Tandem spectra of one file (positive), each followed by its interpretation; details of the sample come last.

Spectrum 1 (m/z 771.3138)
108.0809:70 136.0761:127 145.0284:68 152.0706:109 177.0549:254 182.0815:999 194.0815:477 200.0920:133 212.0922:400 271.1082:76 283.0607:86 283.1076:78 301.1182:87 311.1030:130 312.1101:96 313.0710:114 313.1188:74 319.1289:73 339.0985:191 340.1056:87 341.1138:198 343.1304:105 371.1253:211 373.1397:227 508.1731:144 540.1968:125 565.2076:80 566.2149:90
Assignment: Low-mass fragments fit 152.0706 C8H10NO2+, 136.0761 C8H10NO+, 108.0809 C7H10N+. tR 2.8 min.

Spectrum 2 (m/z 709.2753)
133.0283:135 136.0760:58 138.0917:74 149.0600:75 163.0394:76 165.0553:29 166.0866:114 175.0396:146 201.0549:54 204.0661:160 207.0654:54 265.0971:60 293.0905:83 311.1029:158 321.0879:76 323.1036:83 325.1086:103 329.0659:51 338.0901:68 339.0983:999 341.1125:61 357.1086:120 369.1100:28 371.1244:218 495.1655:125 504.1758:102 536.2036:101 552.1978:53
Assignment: Low-mass fragments fit 138.0917 C8H12NO+, 136.0760 C8H10NO+. tR 2.8 min.

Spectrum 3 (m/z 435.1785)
108.0807:148[C7H10N+] 136.0758:650[C8H10NO+] 164.0709:110[C9H10NO2+] 176.0705:48[C10H10NO2+] 204.0656:220[C11H10NO3+] 205.0698:214 237.1021:51[C15H13N2O+ (loss of C6H14O7)] 253.0972:43[C15H13N2O2+ (loss of C6H14O6)] 255.1125:146[C15H15N2O2+ (loss of C6H12O6)] 259.1084:98[C14H15N2O3+ (loss of C7H12O5)] 259.1449:140[C15H19N2O2+ (loss of C6H8O6)] 265.0977:127 269.0929:97[C15H13N2O3+ (loss of C6H14O5)] 283.1077:234[C16H15N2O3+ (loss of C5H12O5)] 287.1389:172[C16H19N2O3+ (loss of C5H8O5)] 293.0925:116 311.1024:999 311.1366:50 315.1338:341[C17H19N2O4+ (loss of C4H8O4)] 321.0848:81 325.1194:108[C18H17N2O4+ (loss of C3H10O4)] 329.1135:42[C17H17N2O5+ (loss of C4H10O3)] 339.0981:297[C18H15N2O5+ (loss of C3H12O3)] 343.1294:712[C18H19N2O5+ (loss of C3H8O3)] 353.1133:165[C19H17N2O5+ (loss of C2H10O3)] 371.1247:887[C19H19N2O6+ (loss of C2H8O2)] 385.1409:97[C20H21N2O6+ (loss of CH6O2)] 403.1508:460[C20H23N2O7+ (loss of CH4O)]
Assignment: Likely formula C21H26N2O8 ([M+H]+, ion C21H27N2O8+). Confidence 0.80. tR 2.8 min.

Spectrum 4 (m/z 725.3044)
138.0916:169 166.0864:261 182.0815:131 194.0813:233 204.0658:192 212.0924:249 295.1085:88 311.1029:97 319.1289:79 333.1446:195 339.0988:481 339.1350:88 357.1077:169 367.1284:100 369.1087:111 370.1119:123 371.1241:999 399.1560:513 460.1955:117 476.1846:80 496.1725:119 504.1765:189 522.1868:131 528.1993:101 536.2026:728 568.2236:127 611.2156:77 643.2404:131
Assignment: Low-mass fragments fit 138.0916 C8H12NO+. tR 2.8 min.

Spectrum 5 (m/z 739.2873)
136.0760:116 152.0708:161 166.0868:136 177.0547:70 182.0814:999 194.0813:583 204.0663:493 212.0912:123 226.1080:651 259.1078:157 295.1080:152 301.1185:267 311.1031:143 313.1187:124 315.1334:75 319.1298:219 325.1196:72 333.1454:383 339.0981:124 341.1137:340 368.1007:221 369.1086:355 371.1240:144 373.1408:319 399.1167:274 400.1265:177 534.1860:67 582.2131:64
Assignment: Low-mass fragments fit 152.0708 C8H10NO2+, 136.0760 C8H10NO+. Candidate ion formulas, none certain: C41H43N2O11+, score 0.19. tR 2.9 min.

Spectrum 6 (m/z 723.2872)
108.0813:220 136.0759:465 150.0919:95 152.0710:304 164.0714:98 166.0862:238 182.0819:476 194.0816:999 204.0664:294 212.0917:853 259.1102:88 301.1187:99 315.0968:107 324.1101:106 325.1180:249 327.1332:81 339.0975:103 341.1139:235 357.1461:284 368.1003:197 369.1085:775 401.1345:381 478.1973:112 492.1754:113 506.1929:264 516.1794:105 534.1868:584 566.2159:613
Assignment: Low-mass fragments fit 152.0710 C8H10NO2+, 150.0919 C9H12NO+, 136.0759 C8H10NO+, 108.0813 C7H10N+. tR 2.9 min.

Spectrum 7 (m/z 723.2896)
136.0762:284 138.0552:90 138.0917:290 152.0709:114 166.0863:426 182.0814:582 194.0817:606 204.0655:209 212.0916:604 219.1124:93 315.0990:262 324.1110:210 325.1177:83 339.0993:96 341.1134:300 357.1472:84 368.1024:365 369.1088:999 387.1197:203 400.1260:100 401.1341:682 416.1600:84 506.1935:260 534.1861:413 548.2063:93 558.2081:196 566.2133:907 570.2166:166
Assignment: Low-mass fragments fit 152.0709 C8H10NO2+, 138.0917 C8H12NO+, 138.0552 C7H8NO2+, 136.0762 C8H10NO+. tR 3.0 min.

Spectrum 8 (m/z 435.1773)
108.0809:134[C7H10N+] 136.0759:639[C8H10NO+] 164.0709:94[C9H10NO2+] 237.1023:78[C15H13N2O+ (loss of C6H14O7)] 241.0973:75[C14H13N2O2+ (loss of C7H14O6)] 255.1132:158[C15H15N2O2+ (loss of C6H12O6)] 256.0846:86 259.1079:541[C14H15N2O3+ (loss of C7H12O5)] 259.1436:99[C15H19N2O2+ (loss of C6H8O6)] 265.0973:152 280.0845:160 283.1077:253[C16H15N2O3+ (loss of C5H12O5)] 287.1028:162[C15H15N2O4+ (loss of C6H12O4)] 287.1391:157[C16H19N2O3+ (loss of C5H8O5)] 293.0922:164 297.1235:71[C17H17N2O3+ (loss of C4H10O5)] 311.1026:992 315.1338:341[C17H19N2O4+ (loss of C4H8O4)] 321.0871:140[C18H13N2O4+ (loss of C3H14O4)] 325.1182:154[C18H17N2O4+ (loss of C3H10O4)] 339.0982:816[C18H15N2O5+ (loss of C3H12O3)] 343.1293:506[C18H19N2O5+ (loss of C3H8O3)] 353.1140:119[C19H17N2O5+ (loss of C2H10O3)] 357.1086:89[C18H17N2O6+ (loss of C3H10O2)] 371.1243:999[C19H19N2O6+ (loss of C2H8O2)] 375.1564:68[C19H23N2O6+ (loss of C2H4O2)] 385.1399:128[C20H21N2O6+ (loss of CH6O2)] 403.1506:659[C20H23N2O7+ (loss of CH4O)]
Assignment: Likely formula C21H26N2O8 ([M+H]+, ion C21H27N2O8+). Confidence 0.81. tR 3.0 min.

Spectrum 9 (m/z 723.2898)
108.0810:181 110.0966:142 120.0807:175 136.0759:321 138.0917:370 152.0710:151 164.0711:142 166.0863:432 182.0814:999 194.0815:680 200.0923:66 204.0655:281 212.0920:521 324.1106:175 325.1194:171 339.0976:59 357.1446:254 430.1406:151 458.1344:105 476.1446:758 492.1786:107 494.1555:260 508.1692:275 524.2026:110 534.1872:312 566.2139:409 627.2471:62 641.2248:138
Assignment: Low-mass fragments fit 152.0710 C8H10NO2+, 138.0917 C8H12NO+, 136.0759 C8H10NO+, 120.0807 C8H10N+, 110.0966 C7H12N+, 108.0810 C7H10N+. tR 3.0 min.

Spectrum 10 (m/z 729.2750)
209.0486:52 258.7847:53 300.8047:56 313.1156:92 327.0946:70 340.1667:60 342.2269:51 358.1147:182[C15H20NO9+] 372.1296:648[C16H22NO9+] 373.1378:999[C17H22N2NaO6+] 379.1270:119 380.1339:478 482.1696:116[C26H25N3NaO5+] 534.6592:56 540.1694:66 541.1847:62
Assignment: Best ion formula, uncertain: C36H42N4NaO11+. This ion alone may not settle the call. Confidence 0.69. tR 3.1 min.

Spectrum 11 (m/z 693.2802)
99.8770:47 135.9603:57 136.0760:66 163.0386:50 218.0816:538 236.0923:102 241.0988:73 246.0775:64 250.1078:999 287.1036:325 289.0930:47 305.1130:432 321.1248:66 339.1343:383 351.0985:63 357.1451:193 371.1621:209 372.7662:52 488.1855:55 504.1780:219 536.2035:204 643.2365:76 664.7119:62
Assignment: Low-mass fragments fit 136.0760 C8H10NO+. Candidate ion formulas, none certain: C38H42N2NaO9+, score 0.12. tR 3.2 min.

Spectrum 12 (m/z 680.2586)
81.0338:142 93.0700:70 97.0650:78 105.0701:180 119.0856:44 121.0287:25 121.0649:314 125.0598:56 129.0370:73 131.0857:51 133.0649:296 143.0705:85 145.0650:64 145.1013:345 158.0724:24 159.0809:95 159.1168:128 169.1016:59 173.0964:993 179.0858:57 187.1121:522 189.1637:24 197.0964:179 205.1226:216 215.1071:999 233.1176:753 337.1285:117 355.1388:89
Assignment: Low-mass fragments fit 169.1016 C13H13+, 159.1168 C12H15+, 145.1013 C11H13+, 143.0705 C7H11O3+, 131.0857 C10H11+, 125.0598 C7H9O2+, 121.0649 C8H9O+, 105.0701 C8H9+, 97.0650 C6H9O+, 93.0700 C7H9+, 81.0338 C5H5O+. Candidate ion formulas, none certain: C32H42NO15+, score 0.20. tR 3.3 min.

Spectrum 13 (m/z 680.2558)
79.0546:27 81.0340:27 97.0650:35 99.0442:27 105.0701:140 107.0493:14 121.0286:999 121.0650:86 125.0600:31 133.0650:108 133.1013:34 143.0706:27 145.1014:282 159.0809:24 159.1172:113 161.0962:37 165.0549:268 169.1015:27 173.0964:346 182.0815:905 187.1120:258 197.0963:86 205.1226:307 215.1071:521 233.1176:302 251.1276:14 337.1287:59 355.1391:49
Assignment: Candidate ion formulas, none certain: C32H42NO15+, score 0.75. Top candidate: [M+NH4]+ of C32H38O15. Assuming C32H42NO15+: assigned ions: 355.1391 C17H23O8+, 337.1287 C17H21O7+, 233.1176 C14H17O3+, 215.1071 C14H15O2+, 205.1226 C13H17O2+, 197.0963 C14H13O+, 187.1120 C13H15O+, 182.0815 C9H12NO3+, 173.0964 C12H13O+, 165.0549 C9H9O3+, 159.1172 C12H15+, 145.1014 C11H13+, 133.0650 C9H9O+, 121.0650 C8H9O+, 121.0286 C7H5O2+, 105.0701 C8H9+. tR 3.3 min.

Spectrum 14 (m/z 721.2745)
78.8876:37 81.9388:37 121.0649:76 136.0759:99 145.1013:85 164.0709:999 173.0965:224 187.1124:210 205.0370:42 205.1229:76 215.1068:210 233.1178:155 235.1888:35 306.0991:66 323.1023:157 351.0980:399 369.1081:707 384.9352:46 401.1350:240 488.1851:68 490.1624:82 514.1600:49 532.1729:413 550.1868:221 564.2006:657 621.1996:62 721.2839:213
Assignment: Low-mass fragments fit 145.1013 C11H13+, 136.0759 C8H10NO+, 121.0649 C8H9O+. tR 3.3 min.

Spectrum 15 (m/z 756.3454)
93.0700:60[C7H9+] 97.0649:53[C6H9O+] 99.0442:33 105.0700:192[C8H9+] 107.0493:41[C7H7O+] 121.0649:246[C8H9O+] 125.0599:56[C7H9O2+] 131.0857:29 133.0650:178[C9H9O+] 143.0705:63[C7H11O3+] 145.0652:32 145.1013:327[C11H13+] 159.0808:66[C11H11O+] 159.1171:161[C12H15+] 161.0964:43[C11H13O+] 169.1014:55[C13H13+] 173.0964:739[C12H13O+] 187.1120:528[C13H15O+] 193.1226:203[C12H17O2+] 197.0963:132[C14H13O+] 205.1227:375[C13H17O2+] 215.1071:999[C14H15O2+] 223.1331:57[C13H19O3+] 233.1176:661[C14H17O3+] 251.1280:29 337.1284:160[C17H21O7+] 355.1392:145[C17H23O8+] 499.1811:46[C23H31O12+]
Assignment: Best ion formula, uncertain: C36H54NO16+. Confidence 0.57. tR 3.3 min.

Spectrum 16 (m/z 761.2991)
105.0700:12 215.1053:12 234.0741:20 267.1133:23 279.0785:12 291.1209:92[C14H20NaO5+] 407.1678:52[C19H28NaO8+] 425.1787:61[C19H30NaO9+] 447.9626:14 479.1929:17 543.2221:90 557.2339:67 558.2429:154[C28H39NaO10+•] 588.4659:14 613.2986:457[C32H46NaO10+ (loss of C4H4O6)] 657.2882:272[C33H46NaO12+ (loss of C3H4O4)] 675.3035:53[C35H47O13+ (loss of CH3NaO3)] 717.3118:397[C35H50NaO14+ (loss of CO2)] 761.2994:999[precursor]
Assignment: Likely formula C36H50O16 ([M+Na]+, ion C36H50NaO16+). Confidence 0.88. tR 3.3 min.

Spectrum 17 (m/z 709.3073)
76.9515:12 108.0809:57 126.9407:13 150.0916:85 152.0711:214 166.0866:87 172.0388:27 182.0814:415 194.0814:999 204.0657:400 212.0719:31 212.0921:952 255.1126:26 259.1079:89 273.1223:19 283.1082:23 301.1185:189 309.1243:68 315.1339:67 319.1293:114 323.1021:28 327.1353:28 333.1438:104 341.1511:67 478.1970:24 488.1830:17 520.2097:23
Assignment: Low-mass fragments fit 152.0711 C8H10NO2+, 150.0916 C9H12NO+, 108.0809 C7H10N+. tR 3.4 min.

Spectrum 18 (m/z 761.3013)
91.9145:13 205.1236:15[C13H17O2+] 215.1068:14 233.1179:15[C14H17O3+] 259.8607:13 267.1139:29 291.1218:79[C14H20NaO5+] 395.3795:15 407.1692:52 417.1538:19 425.1796:21 447.0062:14 478.3989:13 479.1841:15 543.2235:100[C29H35O10+] 557.2369:51 558.2434:130[C28H39NaO10+•] 572.1376:20 590.1538:27 595.2812:14 613.0142:12 613.2985:359[C32H46NaO10+ (loss of C4H4O6)] 657.2894:261 675.2996:18[C33H48NaO13+ (loss of C3H2O3)] 717.3102:348[C35H50NaO14+ (loss of CO2)] 743.0894:13 746.2534:15 761.3006:999[precursor]
Assignment: Likely formula C36H50O16 ([M+Na]+, ion C36H50NaO16+). Confidence 0.87. tR 3.4 min.

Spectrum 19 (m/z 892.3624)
85.0288:64[C4H5O2+] 105.0700:319[C8H9+] 121.0648:135[C8H9O+] 125.0594:72[C7H9O2+] 131.0491:664[C9H7O+] 133.0648:344[C9H9O+] 137.0600:501[C8H9O2+] 145.1014:390[C11H13+] 151.0761:82[C9H11O2+] 159.1171:134[C12H15+] 161.0600:453[C10H9O2+] 163.0759:373[C10H11O2+] 169.1016:80[C13H13+] 173.0962:819[C12H13O+] 175.0758:116[C11H11O2+] 175.1620:59 187.1117:504[C13H15O+] 189.0915:72[C12H13O2+] 205.1227:359[C13H17O2+] 215.1072:999[C14H15O2+] 233.1180:473[C14H17O3+] 277.8239:63 291.1013:239[C19H15O3+] 309.1127:356[C19H17O4+] 323.1300:78 341.1393:131[C20H21O5+] 419.0683:70[C12H19O16+] 459.7037:70
Assignment: Best ion formula, uncertain: C43H58NO19+. Confidence 0.81. tR 3.4 min.

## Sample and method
Sample origin: Cucumis melo (melon)
Acquired on: Q Exactive
Study design: Melon leaves were inoculated with Pseudomonas chlororaphis, Bacbacillus subtilis, a triple mutant, or combinations, to see how bacterization changes the leaf metabolome. Untreated leaves serve as controls, sampled 5 days after treatment.
Treatment: co-inoculation Pseudomonas chlororaphis 1606 + Bacillus subtilis 3610
Time: 5 days
Material: leaves
Data set: bacterized leaves
